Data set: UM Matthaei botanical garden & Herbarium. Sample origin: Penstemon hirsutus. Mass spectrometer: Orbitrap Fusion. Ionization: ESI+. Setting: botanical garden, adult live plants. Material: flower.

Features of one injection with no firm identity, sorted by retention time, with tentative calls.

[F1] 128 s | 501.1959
383.1316 (100, C16H24NaO9+), 501.1941 (29, C21H34NaO12+ (precursor)), 401.1423 (11, C16H26NaO10+), 221.0789 (9, C10H14NaO4+), 203.0525 (6, C6H12NaO6+), 334.2966 (4), 141.0523 (3), 321.1325 (2), 334.3573 (2), 334.3362 (2), 82.9146 (1), 97.9322 (1), 286.1028 (1), 247.9607 (1), 78.8844 (1), 113.9858 (1), 87.0735 (1), 126.9510 (1)
Interpretation: Tentatively Kanokoside B, CC(C)CC(=O)OC1OC=C(COC2OC(CO)C(O)C(O)C2O)C2CC(O)C(O)(CO)C12 or a related isomer (C21H34O12, [M+Na]+). Class: Prenol lipids.

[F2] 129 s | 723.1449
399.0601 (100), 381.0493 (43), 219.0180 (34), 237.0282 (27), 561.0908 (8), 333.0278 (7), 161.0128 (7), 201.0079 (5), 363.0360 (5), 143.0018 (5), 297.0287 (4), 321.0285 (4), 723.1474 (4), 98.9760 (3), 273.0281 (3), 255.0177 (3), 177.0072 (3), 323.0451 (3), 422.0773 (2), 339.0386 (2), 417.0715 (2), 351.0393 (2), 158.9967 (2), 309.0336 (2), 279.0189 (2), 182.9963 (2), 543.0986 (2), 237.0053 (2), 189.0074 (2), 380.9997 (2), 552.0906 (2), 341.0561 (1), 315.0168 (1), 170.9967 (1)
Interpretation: Tentative formulas, best first: C28H37O18P2+ 0.28.

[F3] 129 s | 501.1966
383.1319 (100, C16H24NaO9+), 501.1920 (26, C21H34NaO12+ (precursor)), 401.1438 (12), 221.0777 (11, C10H14NaO4+), 334.2764 (6), 141.0525 (5, C5H10NaO3+), 203.0522 (5, C6H12NaO6+), 334.3132 (4), 399.0624 (3), 381.0525 (2), 334.3852 (2), 82.9948 (2), 121.8691 (2), 56.9703 (2)
Interpretation: Tentatively Kanokoside B, CC(C)CC(=O)OC1OC=C(COC2OC(CO)C(O)C(O)C2O)C2CC(O)C(O)(CO)C12 or a related isomer (C21H34O12, [M+Na]+). Class: Prenol lipids.

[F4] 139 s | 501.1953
383.1317 (100, C16H24NaO9+), 501.2004 (25, C21H34NaO12+ (precursor)), 401.1409 (13, C16H26NaO10+), 221.0793 (9, C10H14NaO4+), 203.0528 (5, C6H12NaO6+), 141.0523 (4, C5H10NaO3+), 334.2882 (3), 334.2499 (3), 422.1490 (3), 321.1310 (2), 449.1218 (2), 374.8776 (1), 85.0464 (1), 468.4007 (1), 422.3250 (1), 78.0303 (1)
Interpretation: Tentatively Kanokoside B, CC(C)CC(=O)OC1OC=C(COC2OC(CO)C(O)C(O)C2O)C2CC(O)C(O)(CO)C12 or a related isomer (C21H34O12, [M+Na]+). Class: Prenol lipids.

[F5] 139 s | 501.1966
383.1317 (100, C16H24NaO9+), 501.1955 (28, C21H34NaO12+ (precursor)), 221.0784 (11, C10H14NaO4+), 401.1417 (11, C16H26NaO10+), 203.0524 (5, C6H12NaO6+), 141.0525 (4), 201.0378 (2), 321.1309 (2), 483.1369 (1), 181.0865 (1), 149.0130 (1), 131.0776 (1)
Interpretation: Tentatively Kanokoside B, CC(C)CC(=O)OC1OC=C(COC2OC(CO)C(O)C(O)C2O)C2CC(O)C(O)(CO)C12 or a related isomer (C21H34O12, [M+Na]+). Class: Prenol lipids.

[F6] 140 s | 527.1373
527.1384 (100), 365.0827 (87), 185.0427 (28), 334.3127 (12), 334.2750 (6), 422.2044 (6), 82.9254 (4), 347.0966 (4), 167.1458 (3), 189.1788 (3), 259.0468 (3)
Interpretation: Composition C21H28NaO14+; not identified further. A better scan would help confirm this.

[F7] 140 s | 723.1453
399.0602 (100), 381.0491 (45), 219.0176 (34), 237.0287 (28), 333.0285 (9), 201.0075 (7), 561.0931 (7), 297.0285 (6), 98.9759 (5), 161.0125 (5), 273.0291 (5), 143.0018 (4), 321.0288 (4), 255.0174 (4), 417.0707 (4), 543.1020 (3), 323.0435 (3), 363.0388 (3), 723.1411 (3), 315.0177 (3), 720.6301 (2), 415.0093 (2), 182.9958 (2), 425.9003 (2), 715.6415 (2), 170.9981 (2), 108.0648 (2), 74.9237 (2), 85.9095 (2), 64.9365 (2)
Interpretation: Tentative formulas, best first: C28H37O18P2+ 0.30.

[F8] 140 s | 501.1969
383.1318 (100, C16H24NaO9+), 501.1945 (30, C21H34NaO12+ (precursor)), 401.1429 (13), 221.0789 (11, C10H14NaO4+), 141.0525 (6, C5H10NaO3+), 203.0531 (6, C6H12NaO6+), 334.2874 (4), 334.3278 (2), 321.1316 (2), 422.1870 (2), 201.0369 (2), 276.8731 (1), 181.0860 (1), 82.9237 (1), 179.9741 (1)
Interpretation: Tentatively Kanokoside B, CC(C)CC(=O)OC1OC=C(COC2OC(CO)C(O)C(O)C2O)C2CC(O)C(O)(CO)C12 or a related isomer (C21H34O12, [M+Na]+). Class: Prenol lipids.
